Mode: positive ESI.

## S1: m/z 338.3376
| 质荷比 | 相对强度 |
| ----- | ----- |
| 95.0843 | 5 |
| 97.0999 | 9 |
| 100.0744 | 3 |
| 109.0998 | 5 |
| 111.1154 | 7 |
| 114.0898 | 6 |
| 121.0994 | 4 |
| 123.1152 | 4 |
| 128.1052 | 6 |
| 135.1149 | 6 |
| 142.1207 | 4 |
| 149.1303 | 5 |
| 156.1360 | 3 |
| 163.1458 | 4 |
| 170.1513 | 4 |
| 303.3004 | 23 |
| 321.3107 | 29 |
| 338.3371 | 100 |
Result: Precursor loses NH3 to 321.3107, H2O + NH3 to 303.3004. Eluted at 2352 s.

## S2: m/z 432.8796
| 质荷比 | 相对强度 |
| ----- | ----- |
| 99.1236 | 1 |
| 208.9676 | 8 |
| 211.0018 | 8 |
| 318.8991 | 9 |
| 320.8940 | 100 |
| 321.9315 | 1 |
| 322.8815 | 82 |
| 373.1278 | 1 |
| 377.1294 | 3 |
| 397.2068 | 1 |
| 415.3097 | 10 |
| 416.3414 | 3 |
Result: Likely inorganic or metal-containing ion. A better scan would help confirm this. (p = 0.78). Eluted at 2158 s.

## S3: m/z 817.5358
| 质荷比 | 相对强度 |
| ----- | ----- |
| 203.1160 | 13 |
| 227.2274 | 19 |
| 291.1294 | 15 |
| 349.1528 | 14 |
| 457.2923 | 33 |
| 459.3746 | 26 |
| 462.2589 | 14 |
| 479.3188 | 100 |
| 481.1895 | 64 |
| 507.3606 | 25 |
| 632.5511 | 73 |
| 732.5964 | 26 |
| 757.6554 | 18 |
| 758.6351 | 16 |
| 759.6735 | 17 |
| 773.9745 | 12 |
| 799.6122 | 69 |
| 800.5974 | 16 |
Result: Best ion formula, uncertain: C42H78N2O11P+. A better scan would help confirm this. Eluted at 2394 s.

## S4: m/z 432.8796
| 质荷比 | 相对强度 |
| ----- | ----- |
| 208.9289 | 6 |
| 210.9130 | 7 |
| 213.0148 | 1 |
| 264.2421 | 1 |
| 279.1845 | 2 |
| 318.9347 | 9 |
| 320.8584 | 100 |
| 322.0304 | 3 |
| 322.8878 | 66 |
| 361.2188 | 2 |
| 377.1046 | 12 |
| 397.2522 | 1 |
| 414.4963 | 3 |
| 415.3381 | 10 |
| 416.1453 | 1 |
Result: Likely inorganic or metal-containing ion. (p = 0.80). Eluted at 2363 s.

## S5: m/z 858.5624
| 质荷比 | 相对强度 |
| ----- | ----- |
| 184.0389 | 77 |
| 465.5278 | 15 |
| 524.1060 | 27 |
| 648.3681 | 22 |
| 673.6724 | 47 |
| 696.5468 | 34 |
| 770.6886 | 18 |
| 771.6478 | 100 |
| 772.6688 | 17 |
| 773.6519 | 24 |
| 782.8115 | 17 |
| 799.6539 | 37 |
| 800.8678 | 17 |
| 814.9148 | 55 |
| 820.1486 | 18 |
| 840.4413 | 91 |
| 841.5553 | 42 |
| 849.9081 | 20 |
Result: Best ion formula, uncertain: C44H81N3O11P+. Another ion of the same compound would help confirm this. Some main peaks are unassigned, so the spectrum may be mixed. Eluted at 2393 s.

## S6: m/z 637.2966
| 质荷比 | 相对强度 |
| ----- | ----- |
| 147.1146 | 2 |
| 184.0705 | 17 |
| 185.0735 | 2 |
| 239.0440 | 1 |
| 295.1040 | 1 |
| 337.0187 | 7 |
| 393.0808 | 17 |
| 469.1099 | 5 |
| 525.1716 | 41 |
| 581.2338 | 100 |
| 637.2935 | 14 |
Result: Precursor loses C4H8 to 581.2338. Tentative formulas, best first: C27H51NaO13P+, score 0.12. Eluted at 2165 s.

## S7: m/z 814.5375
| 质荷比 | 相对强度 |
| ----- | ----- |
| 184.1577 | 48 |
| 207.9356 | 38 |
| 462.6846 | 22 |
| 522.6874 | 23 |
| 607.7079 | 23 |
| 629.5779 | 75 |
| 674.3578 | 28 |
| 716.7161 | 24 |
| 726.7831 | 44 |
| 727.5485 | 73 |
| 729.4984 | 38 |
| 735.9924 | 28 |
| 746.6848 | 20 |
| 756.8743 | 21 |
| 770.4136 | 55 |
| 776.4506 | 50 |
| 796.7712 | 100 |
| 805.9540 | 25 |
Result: Best ion formula, uncertain: C42H77N3O10P+. Another ion of the same compound would help confirm this. Eluted at 2199 s.

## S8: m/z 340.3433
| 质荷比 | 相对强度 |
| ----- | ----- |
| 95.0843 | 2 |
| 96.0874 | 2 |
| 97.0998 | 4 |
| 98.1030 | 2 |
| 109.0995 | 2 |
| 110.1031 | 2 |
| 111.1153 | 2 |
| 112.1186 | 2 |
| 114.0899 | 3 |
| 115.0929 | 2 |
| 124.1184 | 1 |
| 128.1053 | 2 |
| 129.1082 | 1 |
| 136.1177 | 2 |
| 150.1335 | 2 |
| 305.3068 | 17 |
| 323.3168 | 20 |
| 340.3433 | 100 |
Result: Precursor loses NH3 to 323.3168, H2O + NH3 to 305.3068. Eluted at 2301 s.

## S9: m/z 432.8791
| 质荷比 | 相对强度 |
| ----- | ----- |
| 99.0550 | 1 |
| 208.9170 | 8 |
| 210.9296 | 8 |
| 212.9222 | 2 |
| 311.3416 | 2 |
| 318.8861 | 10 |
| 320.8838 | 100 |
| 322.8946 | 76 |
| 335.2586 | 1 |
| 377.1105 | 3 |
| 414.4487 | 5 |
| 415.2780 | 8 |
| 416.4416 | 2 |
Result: Likely inorganic or metal-containing ion. (p = 0.80). Eluted at 2226 s.

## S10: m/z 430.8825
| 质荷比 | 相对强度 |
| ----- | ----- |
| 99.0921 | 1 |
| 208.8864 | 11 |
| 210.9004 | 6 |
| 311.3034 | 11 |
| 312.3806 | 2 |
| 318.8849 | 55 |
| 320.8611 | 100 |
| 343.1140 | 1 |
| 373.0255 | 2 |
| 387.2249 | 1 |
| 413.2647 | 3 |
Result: Likely inorganic or metal-containing ion. (p = 0.80). Eluted at 2420 s.

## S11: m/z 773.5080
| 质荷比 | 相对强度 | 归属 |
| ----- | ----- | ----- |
| 183.9955 | 99 |  |
| 185.0439 | 26 | C8H9O5+ |
| 219.0650 | 12 | C12H11O4+ |
| 409.2269 | 21 |  |
| 422.1004 | 12 |  |
| 470.2995 | 25 |  |
| 635.4675 | 12 |  |
| 670.4799 | 12 | C37H69NO7P+ |
| 688.3094 | 19 |  |
| 713.3009 | 32 |  |
| 714.0682 | 19 |  |
| 715.3127 | 39 |  |
| 716.2183 | 16 |  |
| 717.4598 | 15 |  |
| 727.5811 | 13 |  |
| 730.4705 | 18 |  |
| 755.4724 | 100 | C40H70NO10P+• |
| 757.5266 | 14 |  |
Result: Tentatively the lipid PS 34:4 (C40H70NO10P, [M+NH4]+). A better scan would help confirm this. (p = 0.63). Eluted at 2194 s.

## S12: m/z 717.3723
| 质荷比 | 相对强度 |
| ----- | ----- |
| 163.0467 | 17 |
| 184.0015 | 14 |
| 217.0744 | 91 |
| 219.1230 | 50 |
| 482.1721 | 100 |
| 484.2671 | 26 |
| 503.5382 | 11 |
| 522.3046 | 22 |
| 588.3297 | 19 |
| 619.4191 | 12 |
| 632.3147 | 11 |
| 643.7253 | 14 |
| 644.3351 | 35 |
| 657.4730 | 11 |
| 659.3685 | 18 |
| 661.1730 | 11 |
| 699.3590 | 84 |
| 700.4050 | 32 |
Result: Precursor loses H2O to 699.3590, C5H7NO3 to 588.3297. Tentative formulas, best first: C39H54N2NaO9+, score 0.36. Eluted at 2464 s.

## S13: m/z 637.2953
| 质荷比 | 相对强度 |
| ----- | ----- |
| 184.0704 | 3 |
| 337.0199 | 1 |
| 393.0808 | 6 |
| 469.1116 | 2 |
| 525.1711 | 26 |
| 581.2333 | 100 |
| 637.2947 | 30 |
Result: Precursor loses C4H8 to 581.2333. Tentative formulas, best first: C34H46NaO10+, score 0.17. Eluted at 2506 s.

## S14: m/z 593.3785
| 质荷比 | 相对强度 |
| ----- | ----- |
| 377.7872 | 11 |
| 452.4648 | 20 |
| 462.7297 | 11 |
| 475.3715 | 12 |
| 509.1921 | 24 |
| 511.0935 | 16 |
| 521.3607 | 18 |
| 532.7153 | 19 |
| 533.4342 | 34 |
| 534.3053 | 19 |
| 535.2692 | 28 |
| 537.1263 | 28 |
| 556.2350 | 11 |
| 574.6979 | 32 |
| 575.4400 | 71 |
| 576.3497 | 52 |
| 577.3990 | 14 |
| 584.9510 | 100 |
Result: Precursor loses NH3 to 576.3497, C3H9N to 534.3053. Eluted at 2480 s.

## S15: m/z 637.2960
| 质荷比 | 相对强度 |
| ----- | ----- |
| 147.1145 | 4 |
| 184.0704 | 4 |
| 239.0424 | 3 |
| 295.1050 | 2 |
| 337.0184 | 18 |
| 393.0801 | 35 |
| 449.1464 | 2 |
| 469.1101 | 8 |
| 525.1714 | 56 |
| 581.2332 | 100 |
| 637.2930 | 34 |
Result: Precursor loses C4H8 to 581.2332. Tentative formulas, best first: C31H45N2O12+, score 0.08. Eluted at 2232 s.

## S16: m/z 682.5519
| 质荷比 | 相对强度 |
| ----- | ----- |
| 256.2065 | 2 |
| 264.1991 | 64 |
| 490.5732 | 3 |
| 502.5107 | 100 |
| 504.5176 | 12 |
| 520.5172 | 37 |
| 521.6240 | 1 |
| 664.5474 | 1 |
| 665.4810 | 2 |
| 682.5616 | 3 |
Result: Likely inorganic or metal-containing ion. A better scan would help confirm this. (p = 0.75). Eluted at 2518 s.

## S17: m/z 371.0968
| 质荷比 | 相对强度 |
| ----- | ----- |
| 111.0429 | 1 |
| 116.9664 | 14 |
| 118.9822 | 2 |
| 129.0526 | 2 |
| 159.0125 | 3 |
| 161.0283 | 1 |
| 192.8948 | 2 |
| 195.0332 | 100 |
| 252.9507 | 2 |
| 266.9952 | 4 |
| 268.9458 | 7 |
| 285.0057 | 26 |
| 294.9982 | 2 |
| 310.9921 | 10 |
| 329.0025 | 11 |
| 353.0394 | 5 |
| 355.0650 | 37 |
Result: Tentative formulas, best first: C21H21ClO2P+, score 0.09. Eluted at 2471 s.

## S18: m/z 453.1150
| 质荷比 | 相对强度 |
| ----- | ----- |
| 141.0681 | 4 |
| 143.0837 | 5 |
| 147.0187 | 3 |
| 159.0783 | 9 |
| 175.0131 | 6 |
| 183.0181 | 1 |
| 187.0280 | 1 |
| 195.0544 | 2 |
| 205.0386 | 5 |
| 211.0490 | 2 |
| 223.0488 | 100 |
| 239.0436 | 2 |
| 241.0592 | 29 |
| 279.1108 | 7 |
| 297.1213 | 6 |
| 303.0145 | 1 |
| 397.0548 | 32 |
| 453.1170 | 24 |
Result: Best ion formula, uncertain: C22H22NaO9+. A better scan would help confirm this. Some main peaks are unassigned, so the spectrum may be mixed. Eluted at 2275 s.

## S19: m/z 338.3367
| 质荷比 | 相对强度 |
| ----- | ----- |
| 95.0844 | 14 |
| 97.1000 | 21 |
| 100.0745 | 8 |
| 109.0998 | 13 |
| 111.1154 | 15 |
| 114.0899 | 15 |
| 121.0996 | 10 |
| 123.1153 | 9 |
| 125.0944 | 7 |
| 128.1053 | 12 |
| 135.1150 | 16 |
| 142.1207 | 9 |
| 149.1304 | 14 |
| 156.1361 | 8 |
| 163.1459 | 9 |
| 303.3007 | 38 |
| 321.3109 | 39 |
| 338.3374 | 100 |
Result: Precursor loses NH3 to 321.3109, H2O + NH3 to 303.3007. Eluted at 2291 s.

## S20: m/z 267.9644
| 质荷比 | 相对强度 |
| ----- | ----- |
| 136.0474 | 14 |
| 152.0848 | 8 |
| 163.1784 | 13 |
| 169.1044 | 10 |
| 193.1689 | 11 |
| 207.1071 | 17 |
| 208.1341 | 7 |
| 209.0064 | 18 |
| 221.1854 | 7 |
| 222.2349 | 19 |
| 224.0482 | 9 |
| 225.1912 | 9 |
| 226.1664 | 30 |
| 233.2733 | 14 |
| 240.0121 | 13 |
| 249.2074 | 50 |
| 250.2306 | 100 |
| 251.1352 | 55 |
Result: Likely inorganic or metal-containing ion. A better scan would help confirm this. (p = 0.78). Eluted at 2176 s.

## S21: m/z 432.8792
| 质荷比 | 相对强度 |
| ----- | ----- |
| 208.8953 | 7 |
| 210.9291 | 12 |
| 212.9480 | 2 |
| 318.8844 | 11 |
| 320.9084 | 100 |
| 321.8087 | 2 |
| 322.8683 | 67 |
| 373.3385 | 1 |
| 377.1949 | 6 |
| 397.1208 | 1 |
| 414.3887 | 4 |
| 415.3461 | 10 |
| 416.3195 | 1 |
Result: Likely inorganic or metal-containing ion. (p = 0.80). Eluted at 2451 s.

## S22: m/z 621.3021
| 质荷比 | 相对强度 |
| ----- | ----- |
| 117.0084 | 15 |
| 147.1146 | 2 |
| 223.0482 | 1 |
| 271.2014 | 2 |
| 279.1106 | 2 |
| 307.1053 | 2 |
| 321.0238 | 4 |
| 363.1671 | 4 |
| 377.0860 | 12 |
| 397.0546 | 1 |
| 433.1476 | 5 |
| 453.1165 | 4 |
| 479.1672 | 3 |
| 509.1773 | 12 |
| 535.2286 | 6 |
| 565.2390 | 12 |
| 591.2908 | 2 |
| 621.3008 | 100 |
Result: Precursor loses CH2O to 591.2908, C4H8 to 565.2390. Tentative formulas, best first: C31H45N2O11+, score 0.11. Eluted at 2407 s.

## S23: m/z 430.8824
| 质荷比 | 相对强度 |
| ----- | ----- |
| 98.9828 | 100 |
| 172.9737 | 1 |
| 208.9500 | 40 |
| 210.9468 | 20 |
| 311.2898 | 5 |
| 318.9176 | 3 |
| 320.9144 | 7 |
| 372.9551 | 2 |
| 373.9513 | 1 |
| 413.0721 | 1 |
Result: Likely inorganic or metal-containing ion. (p = 0.80). Eluted at 2481 s.

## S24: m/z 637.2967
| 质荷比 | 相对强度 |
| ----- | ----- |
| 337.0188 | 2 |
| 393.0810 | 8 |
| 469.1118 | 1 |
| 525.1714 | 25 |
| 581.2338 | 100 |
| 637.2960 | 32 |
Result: Precursor loses C4H8 to 581.2338. Tentative formulas, best first: C34H46NaO10+, score 0.25; C31H45N2O12+, score 0.09. Eluted at 2431 s.

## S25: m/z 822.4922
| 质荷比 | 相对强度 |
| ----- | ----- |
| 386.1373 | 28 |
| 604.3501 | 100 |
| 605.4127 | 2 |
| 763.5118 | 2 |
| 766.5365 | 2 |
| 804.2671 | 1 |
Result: Tentatively the lipid PC 34:5;O3 (C42H74NO11P, [M+Na]+). Another ion of the same compound would help confirm this. (p = 0.52). Eluted at 2401 s.

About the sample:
Species: Homo sapiens
Mass spectrometer: LTQ Orbitrap Velos
Time: 12 h
Method: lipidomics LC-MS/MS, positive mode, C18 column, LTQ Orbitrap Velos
Strain: Calu-3
Treatment: mock infection
Extract: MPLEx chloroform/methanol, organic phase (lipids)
Material: cultured lung cells, lipid extract
Study: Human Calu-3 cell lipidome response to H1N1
